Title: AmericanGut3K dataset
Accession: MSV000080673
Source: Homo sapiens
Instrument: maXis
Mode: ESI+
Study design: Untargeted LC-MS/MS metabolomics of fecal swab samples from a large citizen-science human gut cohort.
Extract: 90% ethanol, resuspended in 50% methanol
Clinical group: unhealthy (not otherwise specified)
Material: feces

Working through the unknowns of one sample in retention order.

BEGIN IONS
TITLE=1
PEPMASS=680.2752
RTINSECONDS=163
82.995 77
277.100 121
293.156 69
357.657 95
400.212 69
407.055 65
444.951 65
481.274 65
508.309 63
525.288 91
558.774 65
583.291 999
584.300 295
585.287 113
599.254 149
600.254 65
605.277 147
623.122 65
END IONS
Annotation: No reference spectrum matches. No confident formula.

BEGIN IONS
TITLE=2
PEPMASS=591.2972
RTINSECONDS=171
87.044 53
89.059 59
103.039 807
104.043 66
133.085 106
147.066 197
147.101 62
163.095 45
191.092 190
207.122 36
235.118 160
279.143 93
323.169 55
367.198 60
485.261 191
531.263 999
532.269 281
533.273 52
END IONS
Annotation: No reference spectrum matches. No confident formula. By mass alone: 103.039 C4H7O3+, 89.059 C4H9O2+, 87.044 C4H7O2+.

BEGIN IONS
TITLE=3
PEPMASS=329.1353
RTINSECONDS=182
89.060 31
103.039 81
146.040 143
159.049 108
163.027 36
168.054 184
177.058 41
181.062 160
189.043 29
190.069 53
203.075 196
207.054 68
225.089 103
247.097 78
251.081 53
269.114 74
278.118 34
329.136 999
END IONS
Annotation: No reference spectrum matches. No confident formula. Precursor loses C2H4O2 to 269.114. By mass alone: 103.039 C4H7O3+, 89.060 C4H9O2+. Possible markers: 89.060 (polyethylene glycol unit).

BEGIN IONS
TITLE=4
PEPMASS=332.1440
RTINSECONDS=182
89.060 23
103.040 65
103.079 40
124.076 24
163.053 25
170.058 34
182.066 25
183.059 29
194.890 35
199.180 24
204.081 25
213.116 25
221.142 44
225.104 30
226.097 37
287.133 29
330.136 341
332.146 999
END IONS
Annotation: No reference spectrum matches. No confident formula. By mass alone: 124.076 C7H10NO+, 103.040 C4H7O3+, 89.060 C4H9O2+.

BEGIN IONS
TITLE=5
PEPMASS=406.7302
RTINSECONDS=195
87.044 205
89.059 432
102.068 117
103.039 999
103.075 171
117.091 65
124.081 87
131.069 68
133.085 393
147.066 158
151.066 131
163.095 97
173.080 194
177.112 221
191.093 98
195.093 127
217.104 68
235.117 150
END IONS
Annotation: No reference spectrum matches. No confident formula. By mass alone: 103.039 C4H7O3+, 89.059 C4H9O2+, 87.044 C4H7O2+. Possible markers: 89.059 (polyethylene glycol unit).

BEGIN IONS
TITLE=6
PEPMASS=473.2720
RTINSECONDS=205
80.055 132
87.044 136 C4H7O2+
89.060 360 C4H9O2+
103.039 999 C4H7O3+
103.074 157 C5H11O2+
133.085 339 C6H13O3+
147.066 162 C7H7N4+
151.064 110
163.096 86 C7H15O4+
173.080 183 C8H13O4+
177.113 350 C9H13N4+
191.091 129
195.092 233 C13H11N2+
207.125 107 C10H15N4O+
217.105 217 C6H13N6O3+
229.153 108
235.117 163 C10H19O6+
239.119 145
END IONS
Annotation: Best ion formula, uncertain: C20H37N6O7+. The call may need more than this one scan. (p = 0.74).
Structure candidates for C20H36N6O7 [M+H]+, most likely first: CCC(C)C(NC(=O)C(C)NC(=O)C(N)CCC(N)=O)C(=O)NC(C)C(=O)NC(C)C(=O)O (in silico), p=0.11; none of these, p=0.89

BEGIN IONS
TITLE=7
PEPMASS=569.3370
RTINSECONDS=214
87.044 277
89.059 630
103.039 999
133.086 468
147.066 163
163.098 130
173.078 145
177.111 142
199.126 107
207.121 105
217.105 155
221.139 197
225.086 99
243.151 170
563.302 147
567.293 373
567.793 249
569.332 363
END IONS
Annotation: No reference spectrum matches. No confident formula. By mass alone: 133.086 C6H13O3+, 103.039 C4H7O3+, 89.059 C4H9O2+, 87.044 C4H7O2+. Possible markers: 133.086 (polyethylene glycol unit), 89.059 (polyethylene glycol unit).

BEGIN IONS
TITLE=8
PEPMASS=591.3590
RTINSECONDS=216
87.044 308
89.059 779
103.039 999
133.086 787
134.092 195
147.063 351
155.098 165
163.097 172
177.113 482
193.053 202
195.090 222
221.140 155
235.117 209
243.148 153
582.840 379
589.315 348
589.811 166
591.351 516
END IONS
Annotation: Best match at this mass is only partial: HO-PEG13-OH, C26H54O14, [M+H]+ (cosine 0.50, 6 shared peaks). No confident formula. By mass alone: 103.039 C4H7O3+, 89.059 C4H9O2+, 87.044 C4H7O2+. Possible markers: 89.059 (polyethylene glycol unit).

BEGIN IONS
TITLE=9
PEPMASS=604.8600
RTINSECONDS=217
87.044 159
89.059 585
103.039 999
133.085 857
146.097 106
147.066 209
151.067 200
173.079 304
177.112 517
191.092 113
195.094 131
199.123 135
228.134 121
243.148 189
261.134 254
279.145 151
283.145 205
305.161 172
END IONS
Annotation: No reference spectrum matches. No confident formula. By mass alone: 146.097 C10H12N+, 103.039 C4H7O3+, 89.059 C4H9O2+, 87.044 C4H7O2+. Possible markers: 89.059 (polyethylene glycol unit).

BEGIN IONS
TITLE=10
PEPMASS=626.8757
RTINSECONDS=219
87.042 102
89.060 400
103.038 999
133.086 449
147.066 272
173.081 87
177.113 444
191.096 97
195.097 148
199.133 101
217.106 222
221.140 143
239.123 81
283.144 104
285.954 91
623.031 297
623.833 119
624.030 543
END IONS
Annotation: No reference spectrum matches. No confident formula. By mass alone: 103.038 C4H7O3+, 89.060 C4H9O2+. Possible markers: 89.060 (polyethylene glycol unit).

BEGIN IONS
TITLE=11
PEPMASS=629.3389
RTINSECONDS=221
89.058 434 C4H9O2+
103.039 999 C4H7O3+
117.093 87
125.061 120
133.086 399 C6H13O3+
159.117 87 C12H15+
173.084 106
177.112 179 C8H17O4+
191.090 225 C8H15O5+
199.124 97
221.097 106 C16H13O+
221.138 116 C10H21O5+
235.127 90
239.118 154
261.136 234
299.148 108 C15H23O6+
309.190 131 C14H29O7+
358.214 98
END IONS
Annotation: Likely formula C28H52O15 ([M+H]+, ion C28H53O15+). A better scan would help confirm this. (p = 0.73)

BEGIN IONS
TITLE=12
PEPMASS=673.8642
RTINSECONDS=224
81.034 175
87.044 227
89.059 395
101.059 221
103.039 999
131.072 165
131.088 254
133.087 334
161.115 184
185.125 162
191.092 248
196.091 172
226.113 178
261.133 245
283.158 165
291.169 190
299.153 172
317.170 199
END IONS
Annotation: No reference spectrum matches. No confident formula. By mass alone: 103.039 C4H7O3+, 89.059 C4H9O2+, 87.044 C4H7O2+, 81.034 C5H5O+. Possible markers: 89.059 (polyethylene glycol unit).

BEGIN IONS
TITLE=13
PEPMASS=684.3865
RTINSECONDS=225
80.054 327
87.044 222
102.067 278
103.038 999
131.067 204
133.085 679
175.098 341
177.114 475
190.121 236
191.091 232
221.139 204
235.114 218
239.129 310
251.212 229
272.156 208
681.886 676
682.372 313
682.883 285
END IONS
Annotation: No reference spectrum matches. No confident formula. By mass alone: 103.038 C4H7O3+, 87.044 C4H7O2+.

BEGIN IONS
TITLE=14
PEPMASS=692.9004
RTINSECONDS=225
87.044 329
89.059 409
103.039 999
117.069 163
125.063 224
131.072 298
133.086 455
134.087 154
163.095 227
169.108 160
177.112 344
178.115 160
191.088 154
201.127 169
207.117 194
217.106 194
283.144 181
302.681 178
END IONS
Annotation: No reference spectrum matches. No confident formula. By mass alone: 117.069 C9H9+, 103.039 C4H7O3+, 89.059 C4H9O2+, 87.044 C4H7O2+. Possible markers: 89.059 (polyethylene glycol unit).

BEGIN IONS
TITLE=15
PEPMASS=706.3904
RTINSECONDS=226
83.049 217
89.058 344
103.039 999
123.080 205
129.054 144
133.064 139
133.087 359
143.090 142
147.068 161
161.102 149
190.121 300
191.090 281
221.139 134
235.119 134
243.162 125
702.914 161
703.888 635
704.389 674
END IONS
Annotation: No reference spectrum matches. No confident formula. By mass alone: 103.039 C4H7O3+.
